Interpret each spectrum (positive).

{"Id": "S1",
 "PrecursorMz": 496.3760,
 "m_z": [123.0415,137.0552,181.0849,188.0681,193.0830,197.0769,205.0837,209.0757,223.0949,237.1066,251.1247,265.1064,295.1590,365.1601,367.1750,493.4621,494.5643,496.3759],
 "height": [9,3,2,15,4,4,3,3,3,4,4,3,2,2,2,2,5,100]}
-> The ion is C30H51NNaO3+. Another ion of the same compound would help confirm this. Observed at 10.0 min.

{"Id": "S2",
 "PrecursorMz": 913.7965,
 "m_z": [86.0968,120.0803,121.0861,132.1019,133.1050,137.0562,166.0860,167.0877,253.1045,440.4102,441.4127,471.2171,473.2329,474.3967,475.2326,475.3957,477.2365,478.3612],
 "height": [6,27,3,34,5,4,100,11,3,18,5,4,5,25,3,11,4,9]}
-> Ion formula probably C56H102N6NaO2+. Another ion of the same compound would help confirm this. Confidence 0.67. Observed at 10.1 min.
Fragment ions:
86.0968 = C5H12N+
120.0803 = C8H10N+
132.1019 = C6H14NO2+
166.0860 = C9H12NO2+
474.3967 = C33H50N2+•
475.3957 = C26H52N4NaO2+

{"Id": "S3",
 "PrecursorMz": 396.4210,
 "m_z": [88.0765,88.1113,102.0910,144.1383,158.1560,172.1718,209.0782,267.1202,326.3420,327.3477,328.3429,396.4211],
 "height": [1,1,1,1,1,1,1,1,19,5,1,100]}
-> Likely formula C26H53NO ([M+H]+, ion C26H54NO+). Likely class: Fatty Acyls. Confidence 0.97. Observed at 11.0 min.
Fragment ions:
88.0765 = C4H10NO+
102.0910 = C5H12NO+
144.1383 = C8H18NO+
326.3420 = C21H44NO+ loss of C5H10
396.4211 = C26H54NO+ precursor
Structure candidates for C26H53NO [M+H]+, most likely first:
amylamine-C21:0, CCCCCCCCCCCCCCCCCCCCC(=O)NCCCCC, p=0.30
CCCCCCCCCCCCCCCCCCCCC(=O)NCCC(C)C (in silico), p=0.06
not listed, p=0.64

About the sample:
MS platform: maXis
Preparation in this study: Fatty acids chemically coupled to amines; crude mixtures analysed by LC-MS/MS on a Bruker maXis Q-ToF in positive mode, Kinetex polar C18 column, water/acetonitrile with 0.1% formic acid gradient.
Material: synthetic N-acyl amide mixture from C21:0 fatty acid
Run type: standard
Method: LC-MS/MS positive mode, maXis Q-ToF
Data set: Synthetic mixtures of acyl amides
Accession: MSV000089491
